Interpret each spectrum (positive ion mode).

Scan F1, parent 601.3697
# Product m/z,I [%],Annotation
81.0698,9,C6H9+
86.0963,7,
93.0696,5,C7H9+
95.0854,8,C7H11+
105.0697,4,C8H9+
107.0854,5,C8H11+
109.1010,7,C8H13+
119.0854,4,C9H11+
121.1008,5,C9H13+
162.9999,15,C6H4NaO4+
165.0908,12,C10H13O2+
181.0102,6,C6H6NaO5+
199.0210,60,C6H8NaO6+
217.0314,22,C6H10NaO7+
341.3044,7,C21H41O3+
425.2684,10,
425.3381,100,C27H46NaO2+ (C6H8O6 lost)
601.3708,74,precursor
Result: Ion C33H54NaO8+, likely [M+Na]+ of C33H54O8; structure open. Retention 3.0 min.
Structure candidates for C33H54O8 [M+Na]+, most likely first: CC(C)CC(=O)CC(C)C1CCC2C3CCC4CC(OC5OC(C(=O)O)C(O)C(O)C5O)CCC4(C)C3CCC12C 15%; other 85%

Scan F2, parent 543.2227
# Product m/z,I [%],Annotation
144.0806,13,C10H10N+
148.0755,11,C9H10NO+
162.0911,15,C10H12NO+
172.0754,20,C11H10NO+
187.0863,15,C11H11N2O+
189.1020,12,C11H13N2O+
201.1019,10,C12H13N2O+
215.0813,9,C12H11N2O2+
225.1019,9,C14H13N2O+
229.0968,11,C13H13N2O2+
253.0971,8,C15H13N2O2+
255.1126,11,C15H15N2O2+
267.1127,11,C16H15N2O2+
483.2022,10,C28H27N4O4+ (C2H4O2 lost)
511.1963,14,C29H27N4O5+ (CH4O lost)
525.2130,9,C30H29N4O5+ (H2O lost)
526.1965,8,C30H28N3O6+ (NH3 lost)
543.2233,100,precursor
Result: Ion C30H31N4O6+, likely [M+H]+ of C30H30N4O6; structure open. Likely class: Tetrapyrroles and derivatives. Retention 3.0 min.

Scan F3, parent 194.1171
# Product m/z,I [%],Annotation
58.0653,3,
79.0542,3,
91.0541,3,
92.0493,13,C6H6N+ (C5H10O2 lost)
93.0697,2,
103.0540,3,
105.0698,4,
107.0490,3,
117.0697,3,
120.0806,26,C8H10N+ (C3H6O2 lost)
135.0439,9,C8H7O2+ (C3H9N lost)
148.0756,5,C9H10NO+ (C2H6O lost)
148.1115,5,C10H14N+ (CH2O2 lost)
152.1067,100,C9H14NO+ (C2H2O lost)
153.0407,4,
176.1514,2,
180.1017,46,C10H14NO2+ (CH2 lost)
194.1172,47,precursor
Result: [M+H]+ of C11H15NO2; best candidate, uncertain: fusaric acid methyl ester, CCCCc1ccc(C(=O)OC)nc1. Likely class: Pyridines and derivatives. Retention 3.0 min.
Structure candidates for C11H15NO2 [M+H]+, most likely first: fusaric acid methyl ester, CCCCc1ccc(C(=O)OC)nc1 53%; other 47%

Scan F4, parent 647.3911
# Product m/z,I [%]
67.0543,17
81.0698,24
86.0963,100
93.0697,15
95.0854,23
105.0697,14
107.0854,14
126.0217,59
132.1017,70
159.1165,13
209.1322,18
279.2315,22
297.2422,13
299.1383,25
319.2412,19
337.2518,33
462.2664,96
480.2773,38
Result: Fragments with one fitting formula: 159.1165 C12H15+, 132.1017 C6H14NO2+, 107.0854 C8H11+, 105.0697 C8H9+, 95.0854 C7H11+, 93.0697 C7H9+, 86.0963 C5H12N+, 81.0698 C6H9+, 67.0543 C5H7+. Often a marker: 86.0963 (leucine or isoleucine immonium); isomers are possible. No confident formula. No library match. Retention 3.1 min.

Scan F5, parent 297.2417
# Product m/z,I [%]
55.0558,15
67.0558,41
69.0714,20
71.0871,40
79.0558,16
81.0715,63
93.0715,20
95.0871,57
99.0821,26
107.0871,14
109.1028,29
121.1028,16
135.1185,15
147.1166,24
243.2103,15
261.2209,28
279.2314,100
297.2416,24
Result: Composition C18H33O3+; not identified further. A better scan would help confirm this. Some main peaks are unassigned, so the spectrum may be mixed. Retention 3.1 min.

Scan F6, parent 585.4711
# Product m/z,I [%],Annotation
55.0545,21,C4H7+
67.0542,59,C5H7+
69.0698,30,C5H9+
79.0541,19,C6H7+
81.0697,82,C6H9+
83.0853,18,C6H11+
93.0697,26,C7H9+
95.0853,74,C7H11+
97.1010,15,C7H13+
107.0853,19,C8H11+
109.1010,41,C8H13+
119.0853,13,C9H11+
121.1009,24,C9H13+
123.1166,19,C9H15+
135.1166,18,C10H15+
261.2208,21,C18H29O+
279.2313,100,C18H31O2+
297.2418,68,C18H33O3+
Result: Ion formula probably C34H65O7+. Retention 3.1 min.

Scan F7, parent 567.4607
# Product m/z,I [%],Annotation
55.0545,35,C4H7+
67.0542,75,C5H7+
69.0699,43,C5H9+
79.0541,26,C6H7+
81.0698,100,C6H9+
83.0854,25,C6H11+
91.0540,20,C7H7+
93.0698,36,C7H9+
95.0854,90,C7H11+
97.1010,21,C7H13+
107.0853,22,C8H11+
109.1010,44,C8H13+
119.0853,19,C9H11+
121.1009,31,C9H13+
135.1166,23,C10H15+
279.2314,66,C18H31O2+
297.2419,20,C18H33O3+
567.4611,29,precursor
Result: Ion formula probably C34H63O6+. Retention 3.1 min.

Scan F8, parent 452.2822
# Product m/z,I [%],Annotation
59.0493,36,C3H7O+
67.0542,20,C5H7+
69.0699,17,C5H9+
74.0058,36,C2H4NS+
81.0698,49,C6H9+
92.0163,15,C2H6NOS+
93.0697,20,C7H9+
95.0854,37,C7H11+
107.0854,19,C8H11+
109.1009,24,C8H13+
120.0112,25,C3H6NO2S+
120.9952,19,C3H5O3S+
121.1010,16,C9H13+
126.0217,17,C2H8NO3S+
135.1168,14,C10H15+
138.0218,16,C3H8NO3S+
162.0217,100,C5H8NO3S+
452.2812,14,precursor
Result: [M+H]+ of C25H41NO4S; best candidate, uncertain: CC(=O)NC(CS(=O)CC=C(C)CCC=C(C)CCC=C(C)CCC=C(C)C)C(=O)O. Retention 3.1 min.
Structure candidates for C25H41NO4S [M+H]+, most likely first: CC(=O)NC(CS(=O)CC=C(C)CCC=C(C)CCC=C(C)CCC=C(C)C)C(=O)O 51%; other 49%

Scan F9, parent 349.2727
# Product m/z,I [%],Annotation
55.0545,4,C4H7+
57.0701,3,C4H9+
67.0542,4,C5H7+
69.0698,6,C5H9+
79.0541,3,C6H7+
81.0697,8,C6H9+
93.0697,4,C7H9+
95.0853,7,C7H11+
107.0853,4,C8H11+
109.0646,15,C7H9O+
109.1010,3,C8H13+
119.0854,3,C9H11+
121.1009,3,C9H13+
123.0801,43,C8H11O+
135.0801,4,C9H11O+
179.1427,64,C12H19O+ (C10H18O2 lost)
293.2104,7,C18H29O3+ (C4H8 lost)
349.2728,100,precursor
Result: [M+H]+ of C22H36O3; a weak lead is 12,15-Epoxy-13,14-dimethyleicosa-10,12,14-trienoic acid, CCCCCc1oc(C=CCCCCCCCCC(=O)O)c(C)c1C or something close to it. Likely class: Fatty Acyls. Retention 3.1 min.
Structure candidates for C22H36O3 [M+H]+, most likely first: 12,15-Epoxy-13,14-dimethyleicosa-10,12,14-trienoic acid, CCCCCc1oc(C=CCCCCCCCCC(=O)O)c(C)c1C 55%; other 45%

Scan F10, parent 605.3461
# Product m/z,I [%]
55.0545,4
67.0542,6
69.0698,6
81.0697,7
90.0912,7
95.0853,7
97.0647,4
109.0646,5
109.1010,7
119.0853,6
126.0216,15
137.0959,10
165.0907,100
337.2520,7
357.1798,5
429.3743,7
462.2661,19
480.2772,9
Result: Fragments with one fitting formula: 137.0959 C9H13O+, 119.0853 C9H11+, 109.1010 C8H13+, 95.0853 C7H11+, 90.0912 C4H12NO+, 81.0697 C6H9+, 69.0698 C5H9+, 67.0542 C5H7+. No confident formula. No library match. Retention 3.1 min.

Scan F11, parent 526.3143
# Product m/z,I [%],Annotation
57.0701,33,C4H9+
60.0445,15,C2H6NO+
71.0854,20,C5H11+
81.0697,11,C6H9+
85.1010,11,C6H13+
86.0962,23,C5H12N+
88.0391,76,C3H6NO2+
95.0853,14,C7H11+
98.9840,43,H4O4P+
104.1068,38,C5H14NO+
105.1101,12,
106.0496,31,C3H8NO3+
124.9996,14,C2H6O4P+
155.0100,27,C3H8O5P+
184.0730,36,C5H15NO4P+
185.0766,14,
341.3041,100,C21H41O3+ (C3H8NO6P lost)
421.2703,23,C21H42O6P+ (C3H7NO3 lost)
Result: Tentatively the lipid LPS 18:0 (C24H48NO9P, [M+H]+). Retention 3.1 min.

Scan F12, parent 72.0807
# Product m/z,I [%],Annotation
53.0389,4,
55.0181,4,
55.0545,87,C4H7+ (NH3 lost)
56.0497,5,C3H6N+ (CH4 lost)
57.0575,24,
72.0807,100,precursor
Result: Composition C4H10N+; not identified further. Retention 3.1 min.

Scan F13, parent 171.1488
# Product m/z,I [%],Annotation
55.0545,8,C4H7+ (C5H12N2O lost)
56.0497,3,
69.0699,5,C5H9+ (C4H10N2O lost)
72.0443,19,C3H6NO+ (C6H13N lost)
72.0807,5,C4H10N+ (C5H9NO lost)
83.0853,6,C6H11+ (C3H8N2O lost)
84.0443,100,C4H6NO+ (C5H13N lost)
86.0963,3,
89.0708,17,C3H9N2O+ (C6H10 lost)
98.0963,2,
126.0912,3,
130.0497,73,
171.1489,19,precursor
Result: Ion C9H19N2O+, likely [M+H]+ of C9H18N2O; structure open. Retention 3.1 min.

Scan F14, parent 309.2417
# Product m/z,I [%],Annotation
55.0545,37,C4H7+
67.0542,68,C5H7+
69.0698,43,C5H9+
71.0855,27,C5H11+
79.0542,40,C6H7+
81.0334,27,C5H5O+
81.0698,77,C6H9+
83.0854,25,C6H11+
91.0540,26,C7H7+
93.0698,59,C7H9+
95.0854,49,C7H11+
105.0697,27,C8H9+
107.0853,30,C8H11+
109.1009,28,C8H13+
121.1011,33,C9H13+ (C10H20O3 lost)
151.1116,28,C10H15O+ (C9H18O2 lost)
179.1427,24,C12H19O+ (C7H14O2 lost)
277.2158,100,C18H29O2+ (CH4O lost)
Result: Tentatively the lipid FA 18:3;O methyl ester (C19H32O3, [M+H]+). Retention 3.2 min.

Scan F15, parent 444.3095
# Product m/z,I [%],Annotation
67.0542,10,C5H7+
69.0698,4,
79.0541,3,
81.0697,12,C6H9+
91.0540,17,C7H7+
93.0698,4,C7H9+
95.0489,3,
95.0853,10,C7H11+
109.1010,4,
119.0490,22,C8H7O+
120.0806,9,C8H10N+
123.0438,24,C7H7O2+
136.0755,100,C8H10NO+
147.0438,11,C9H7O2+
165.0544,45,C9H9O3+
166.0857,3,
182.0809,79,C9H12NO3+
398.3042,5,C26H40NO2+ (CH2O2 lost)
Result: Tentatively the lipid FA 18:2 amide of tyrosine (C27H41NO4, [M+H]+). Retention 3.3 min.

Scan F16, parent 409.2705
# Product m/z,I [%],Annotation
55.0545,7,C4H7+
57.0337,9,C3H5O+
57.0701,7,C4H9+
67.0543,5,C5H7+
69.0699,12,C5H9+
71.0855,6,C5H11+
81.0698,10,C6H9+
83.0854,11,C6H11+
84.0443,4,
93.0698,3,
95.0854,8,C7H11+
97.1010,9,C7H13+
98.9840,3,
107.0854,3,
109.1010,6,C8H13+
112.9996,100,CH6O4P+
130.0496,5,
169.0257,78,C4H10O5P+
Result: Ion C20H42O6P+, likely [M+H]+ of C20H41O6P; structure open. Retention 3.3 min.
Structure candidates for C20H41O6P [M+H]+, most likely first: CCCCCCCCCCCCCCCC1OCC(COP(=O)(O)OC)O1 (in silico) 19%; other 81%

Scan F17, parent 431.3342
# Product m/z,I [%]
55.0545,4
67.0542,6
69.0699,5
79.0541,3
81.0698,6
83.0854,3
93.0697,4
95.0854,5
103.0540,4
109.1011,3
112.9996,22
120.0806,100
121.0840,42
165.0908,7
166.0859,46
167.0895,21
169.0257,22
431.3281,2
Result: Fragments with one fitting formula: 165.0908 C10H13O2+, 120.0806 C8H10N+, 95.0854 C7H11+, 81.0698 C6H9+, 67.0542 C5H7+. Often a marker: 120.0806 (phenylalanine immonium); isomers are possible. No confident formula. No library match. Retention 3.3 min.

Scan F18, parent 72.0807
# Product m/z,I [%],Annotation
53.0389,3,
55.0181,3,
55.0545,80,C4H7+ (NH3 lost)
56.0497,4,C3H6N+ (CH4 lost)
57.0575,22,
72.0807,100,precursor
Result: Composition C4H10N+; not identified further. Retention 3.4 min.

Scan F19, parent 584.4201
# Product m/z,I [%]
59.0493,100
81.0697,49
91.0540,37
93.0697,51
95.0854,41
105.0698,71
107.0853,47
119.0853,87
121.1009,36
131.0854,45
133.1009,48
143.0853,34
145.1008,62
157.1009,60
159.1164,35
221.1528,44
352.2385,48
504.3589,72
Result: Fragments with one fitting formula: 159.1164 C12H15+, 157.1009 C12H13+, 145.1008 C11H13+, 143.0853 C11H11+, 133.1009 C10H13+, 131.0854 C10H11+, 121.1009 C9H13+, 119.0853 C9H11+, 107.0853 C8H11+, 105.0698 C8H9+, 95.0854 C7H11+, 93.0697 C7H9+, 91.0540 C7H7+, 81.0697 C6H9+, 59.0493 C3H7O+. Often a marker: 91.0540 (benzyl or tropylium); isomers are possible. Formula candidates: C38H54N3O2+ (96% of fragment height). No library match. Retention 3.4 min.

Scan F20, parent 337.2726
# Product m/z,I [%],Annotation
55.0545,29,C4H7+
67.0542,58,C5H7+
69.0699,30,C5H9+
79.0541,17,C6H7+
81.0698,63,C6H9+
83.0854,15,C6H11+
91.0540,13,C7H7+
93.0697,21,C7H9+
95.0854,47,C7H11+
105.0697,15,C8H9+
107.0854,14,C8H11+
109.1010,18,C8H13+
119.0854,15,C9H11+
183.1165,19,C14H15+ (C7H22O3 lost)
209.1322,100,
227.1427,34,
319.2413,54,
337.2764,45,precursor
Result: Composition C21H37O3+; not identified further. Retention 3.4 min.

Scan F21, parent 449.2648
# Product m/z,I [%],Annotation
55.0544,16,C4H7+
57.0337,17,C3H5O+
57.0701,12,C4H9+
67.0542,31,C5H7+
69.0699,14,C5H9+
79.0542,10,C6H7+
81.0697,35,C6H9+
83.0854,11,C6H11+
93.0697,12,C7H9+
95.0854,33,C7H11+
98.9840,54,H4O4P+
109.1011,13,C8H13+
112.9995,100,CH6O4P+
155.0100,35,C3H8O5P+
169.0256,98,C4H10O5P+
183.0414,42,C5H12O5P+
337.2731,49,C21H37O3+ (CH5O4P lost)
449.2680,13,precursor
Result: Ion C22H42O7P+, likely [M+H]+ of C22H41O7P; structure open. Retention 3.4 min.
Structure candidates for C22H41O7P [M+H]+, most likely first: CCCCCC=CCC=CCCCCCCCC(=O)OCC(O)COP(=O)(O)OC 44%; CCCCCC=CCC=CCCCCCCCC(=O)OC(CO)COP(=O)(O)OC (in silico) 5%; other 51%

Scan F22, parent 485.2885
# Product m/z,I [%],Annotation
55.0545,3,
57.0700,9,C4H9+
59.0493,4,
67.0543,4,
71.0854,4,C5H11+
81.0697,6,C6H9+
83.0854,3,
91.0541,40,C7H7+
93.0697,3,
95.0854,6,C7H11+
98.9841,5,H4O4P+
105.0696,10,C8H9+
109.1012,3,
133.1009,100,C10H13+
147.0806,3,
149.0959,4,
155.0096,3,
313.2730,23,C19H37O3+ (C3H9O6P lost)
Result: Composition C22H46O9P+; not identified further. Likely class: Glycerophospholipids. Retention 3.4 min.

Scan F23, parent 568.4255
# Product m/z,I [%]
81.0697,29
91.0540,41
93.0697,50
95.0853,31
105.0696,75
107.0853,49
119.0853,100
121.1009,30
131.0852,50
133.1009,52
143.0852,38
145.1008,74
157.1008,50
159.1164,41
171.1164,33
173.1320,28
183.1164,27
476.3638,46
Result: Fragments with one fitting formula: 173.1320 C13H17+, 171.1164 C13H15+, 159.1164 C12H15+, 157.1008 C12H13+, 145.1008 C11H13+, 143.0852 C11H11+, 133.1009 C10H13+, 131.0852 C10H11+, 121.1009 C9H13+, 119.0853 C9H11+, 107.0853 C8H11+, 105.0696 C8H9+, 95.0853 C7H11+, 93.0697 C7H9+, 91.0540 C7H7+, 81.0697 C6H9+. Often a marker: 91.0540 (benzyl or tropylium); isomers are possible. Formula candidates: C38H54N3O+ (100% of fragment height). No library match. Retention 3.4 min.

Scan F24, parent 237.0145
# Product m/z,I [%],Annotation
55.0544,3,
61.0108,57,C2H5S+ (C8H4N2OS lost)
67.0542,4,
69.0698,4,
79.0541,3,
81.0699,6,
83.0855,3,
86.0057,16,C3H4NS+ (C7H5NOS lost)
93.0696,5,
95.0853,7,
107.0854,4,
109.1009,3,
152.0162,34,C7H6NOS+ (C3H3NS lost)
164.0160,3,C8H6NOS+ (C2H3NS lost)
177.0114,74,C8H5N2OS+ (C2H4S lost)
191.0273,6,C9H7N2OS+ (CH2S lost)
193.9730,4,
237.0149,100,precursor
Result: [M+H]+ of C10H8N2OS2; best candidate, uncertain: 2-(4,5-dihydro-1,3-thiazol-2-yl)-1,3-benzothiazol-6-ol, Oc1ccc2nc(C3=NCCS3)sc2c1. Likely class: Benzothiazoles. Retention 3.4 min.
Structure candidates for C10H8N2OS2 [M+H]+, most likely first: 2-(4,5-dihydro-1,3-thiazol-2-yl)-1,3-benzothiazol-6-ol, Oc1ccc2nc(C3=NCCS3)sc2c1 52%; 2-(4,5-dihydro-1,3-thiazol-2-yl)-1,2-benzothiazol-3-one, O=c1c2ccccc2sn1C1=NCCS1 4%; 2-(4,5-dihydro-1,3-thiazol-2-yl)-1,3-benzothiazol-4-ol, Oc1cccc2sc(C3=NCCS3)nc12 4%; other 40%

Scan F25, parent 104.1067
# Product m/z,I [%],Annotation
56.0497,2,C3H6N+ (C2H8O lost)
58.0653,15,C3H8N+ (C2H6O lost)
59.0731,1,
60.0810,31,C3H10N+ (C2H4O lost)
61.0108,4,
69.0334,1,
86.0600,2,
86.0963,2,C5H12N+ (H2O lost)
87.0439,4,
104.1068,100,precursor
Result: [M]+ of C5H14NO; a weak lead is Choline, C[N+](C)(C)CCO or something close to it. Likely class: Organonitrogen compounds. Retention 3.4 min.
Structure candidates for C5H14NO [M]+, most likely first: Choline, C[N+](C)(C)CCO 47%; other 53%

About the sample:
Organism: Mus musculus
Instrument: Q Exactive
Sample metadata: time: 12 days post infection; treatment: uninfected control; method: C8 reverse phase, positive mode, Q Exactive ddMS2; material: small intestine contents
Title: Mice GIMap Small-Intestine Positive
